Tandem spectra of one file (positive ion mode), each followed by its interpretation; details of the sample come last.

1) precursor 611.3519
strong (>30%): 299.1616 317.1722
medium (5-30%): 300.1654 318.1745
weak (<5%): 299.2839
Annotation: Candidate ion formulas, none certain: C29H56O11P+ (100% of fragment height). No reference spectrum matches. tR 554 s.

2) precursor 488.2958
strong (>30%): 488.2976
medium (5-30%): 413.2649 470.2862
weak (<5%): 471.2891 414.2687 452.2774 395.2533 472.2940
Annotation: [M+Na]+ of C26H43NO6; probably glycocholic acid, CC(CCC(=O)NCC(=O)O)C1CCC2C3C(O)CC4CC(O)CCC4(C)C3CC(O)C12C or a near isomer. tR 589 s.
Structure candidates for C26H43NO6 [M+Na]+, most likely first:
- 0.39 glycocholic acid, CC(CCC(=O)NCC(=O)O)C1CCC2C3C(O)CC4CC(O)CCC4(C)C3CC(O)C12C
- 0.11 CC(CCC(=O)NCC(=O)O)C1CCC2C3CC(O)C4CC(O)CCC4(C)C3CC(O)C12C
- 0.05 CC(CCC(=O)NCC(=O)O)C1CCC2C3(O)CCC4CC(O)CCC4(C)C3CC(O)C12C
- 0.45 something else
Peak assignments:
- 395.2533 C24H36NaO3+ loss of C2H7NO3
- 413.2649 C24H38NaO4+ loss of C2H5NO2
- 470.2862 C26H41NNaO5+ loss of H2O
- 488.2976 C26H43NNaO6+ precursor

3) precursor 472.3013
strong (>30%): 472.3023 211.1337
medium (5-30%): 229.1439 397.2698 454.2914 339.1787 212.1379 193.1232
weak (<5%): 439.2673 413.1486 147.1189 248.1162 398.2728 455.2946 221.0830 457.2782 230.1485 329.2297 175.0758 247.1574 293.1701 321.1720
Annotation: [M+Na]+ of C26H43NO5; probably Glycoursodeoxycholic acid, CC(CCC(=O)NCC(=O)O)C1CCC2C3C(O)CC4CC(O)CCC4(C)C3CCC12C or a near isomer. Class: Steroids and steroid derivatives. A better scan would help confirm this. tR 646 s.
Structure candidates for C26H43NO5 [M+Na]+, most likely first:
- 0.30 glycodeoxycholic acid, CC(CCC(=O)NCC(=O)O)C1CCC2C3CCC4CC(O)CCC4(C)C3CC(O)C12C
- 0.04 Glycoursodeoxycholic acid, CC(CCC(=O)NCC(=O)O)C1CCC2C3C(O)CC4CC(O)CCC4(C)C3CCC12C
- 0.03 Glycohyodeoxycholic acid, CC(CCC(=O)NCC(=O)O)C1CCC2C3CC(O)C4CC(O)CCC4(C)C3CCC12C
- 0.63 something else
Peak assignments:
- 147.1189 C11H15+
- 175.0758 C11H11O2+
- 193.1232 C12H17O2+
- 211.1337 C12H19O3+
- 221.0830 C12H13O4+
- 397.2698 C24H38NaO3+ loss of C2H5NO2
- 454.2914 C26H41NNaO4+ loss of H2O
- 472.3023 C26H43NNaO5+ precursor

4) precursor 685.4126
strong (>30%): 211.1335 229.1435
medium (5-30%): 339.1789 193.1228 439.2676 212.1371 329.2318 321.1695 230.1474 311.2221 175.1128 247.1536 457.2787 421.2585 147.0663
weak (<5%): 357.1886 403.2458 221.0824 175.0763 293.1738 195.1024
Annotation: Best ion formula, uncertain: C36H61O12+. tR 715 s.
Peak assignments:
- 147.0663 C6H11O4+
- 175.1128 C12H15O+
- 193.1228 C12H17O2+
- 211.1335 C12H19O3+
- 229.1435 C12H21O4+
- 247.1536 C12H23O5+
- 311.2221 C18H31O4+
- 321.1695 C18H25O5+
- 329.2318 C18H33O5+
- 403.2458 C24H35O5+
- 421.2585 C24H37O6+
- 439.2676 C24H39O7+
- 457.2787 C24H41O8+

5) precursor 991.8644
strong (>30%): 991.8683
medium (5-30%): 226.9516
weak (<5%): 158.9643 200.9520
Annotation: Likely siloxane background ion. A better scan would help confirm this. tR 826 s.

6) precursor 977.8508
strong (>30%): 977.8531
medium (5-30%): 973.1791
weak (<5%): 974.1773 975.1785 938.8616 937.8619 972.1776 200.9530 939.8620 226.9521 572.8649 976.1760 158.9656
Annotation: Likely siloxane background ion. A better scan would help confirm this. tR 830 s.

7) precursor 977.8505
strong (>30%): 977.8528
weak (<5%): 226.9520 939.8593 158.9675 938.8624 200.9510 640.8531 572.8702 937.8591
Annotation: Likely siloxane background ion. A better scan would help confirm this. tR 854 s.

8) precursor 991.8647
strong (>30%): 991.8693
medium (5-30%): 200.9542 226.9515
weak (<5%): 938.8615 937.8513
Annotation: Likely siloxane background ion. A better scan would help confirm this. tR 860 s.

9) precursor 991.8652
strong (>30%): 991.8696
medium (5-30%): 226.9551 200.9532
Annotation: Likely siloxane background ion. A better scan would help confirm this. tR 891 s.

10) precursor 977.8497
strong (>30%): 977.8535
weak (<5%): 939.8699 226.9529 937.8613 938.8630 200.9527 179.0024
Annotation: Likely siloxane background ion. A better scan would help confirm this. tR 912 s.

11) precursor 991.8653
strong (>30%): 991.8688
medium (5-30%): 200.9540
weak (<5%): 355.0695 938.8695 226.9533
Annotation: Likely siloxane background ion. A better scan would help confirm this. tR 928 s.

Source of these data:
Source: Streptomyces
Mass spectrometer: Bruker maXis ESI Quadrupole TOF
This injection: material: agar culture extract; medium: YPM agar; extract: methanol, solid phase extraction
